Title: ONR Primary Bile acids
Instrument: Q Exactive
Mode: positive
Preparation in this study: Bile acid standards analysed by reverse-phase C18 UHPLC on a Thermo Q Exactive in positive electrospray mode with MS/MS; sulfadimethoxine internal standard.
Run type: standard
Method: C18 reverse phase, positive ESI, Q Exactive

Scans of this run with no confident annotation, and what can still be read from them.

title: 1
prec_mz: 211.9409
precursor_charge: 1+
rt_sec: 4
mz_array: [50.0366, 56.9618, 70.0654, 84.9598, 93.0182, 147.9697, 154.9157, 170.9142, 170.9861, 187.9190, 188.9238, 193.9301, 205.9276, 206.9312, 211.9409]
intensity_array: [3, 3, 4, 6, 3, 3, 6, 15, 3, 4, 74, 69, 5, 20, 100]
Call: Reads as inorganic or metal-containing ion. Estimated probability 0.80.

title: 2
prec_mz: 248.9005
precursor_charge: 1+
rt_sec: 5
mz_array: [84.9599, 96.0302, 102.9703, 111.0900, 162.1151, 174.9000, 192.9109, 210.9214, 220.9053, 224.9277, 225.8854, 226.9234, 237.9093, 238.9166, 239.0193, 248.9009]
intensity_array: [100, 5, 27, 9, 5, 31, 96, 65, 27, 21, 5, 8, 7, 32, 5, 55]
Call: Reads as inorganic or metal-containing ion. Estimated probability 0.80.

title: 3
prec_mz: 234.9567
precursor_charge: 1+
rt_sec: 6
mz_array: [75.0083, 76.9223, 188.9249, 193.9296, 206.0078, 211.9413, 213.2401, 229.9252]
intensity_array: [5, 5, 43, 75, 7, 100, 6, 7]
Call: Reads as inorganic or metal-containing ion. Estimated probability 0.80.

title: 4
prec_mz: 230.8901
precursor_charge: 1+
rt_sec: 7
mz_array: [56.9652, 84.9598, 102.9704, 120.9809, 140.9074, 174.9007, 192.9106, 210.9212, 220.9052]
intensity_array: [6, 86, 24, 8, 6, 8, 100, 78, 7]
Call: Reads as inorganic or metal-containing ion. Estimated probability 0.80.

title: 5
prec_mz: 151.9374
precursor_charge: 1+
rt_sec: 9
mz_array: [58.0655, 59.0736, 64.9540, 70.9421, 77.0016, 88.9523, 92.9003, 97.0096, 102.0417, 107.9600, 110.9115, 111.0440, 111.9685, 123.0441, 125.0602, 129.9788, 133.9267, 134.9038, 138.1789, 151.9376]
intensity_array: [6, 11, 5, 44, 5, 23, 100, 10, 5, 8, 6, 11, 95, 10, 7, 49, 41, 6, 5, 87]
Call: Reads as inorganic or metal-containing ion. Estimated probability 0.80.

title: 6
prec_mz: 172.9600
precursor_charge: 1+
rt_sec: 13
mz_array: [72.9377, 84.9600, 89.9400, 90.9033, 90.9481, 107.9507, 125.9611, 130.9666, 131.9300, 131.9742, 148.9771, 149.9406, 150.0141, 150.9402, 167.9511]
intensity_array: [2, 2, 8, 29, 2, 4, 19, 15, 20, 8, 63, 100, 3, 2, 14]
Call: Reads as inorganic or metal-containing ion. Estimated probability 0.80.

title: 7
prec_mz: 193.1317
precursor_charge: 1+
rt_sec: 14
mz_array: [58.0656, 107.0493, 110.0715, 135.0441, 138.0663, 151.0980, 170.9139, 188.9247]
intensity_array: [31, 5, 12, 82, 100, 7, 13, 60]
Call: Unknown.

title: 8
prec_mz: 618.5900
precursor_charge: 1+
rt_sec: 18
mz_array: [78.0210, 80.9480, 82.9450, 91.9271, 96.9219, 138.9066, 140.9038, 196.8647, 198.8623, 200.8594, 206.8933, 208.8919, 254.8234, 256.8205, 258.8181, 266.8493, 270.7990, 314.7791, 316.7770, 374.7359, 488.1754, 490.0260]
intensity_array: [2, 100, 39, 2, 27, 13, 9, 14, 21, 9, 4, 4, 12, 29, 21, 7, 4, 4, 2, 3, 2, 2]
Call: Reads as inorganic or metal-containing ion. Estimated probability 0.65.
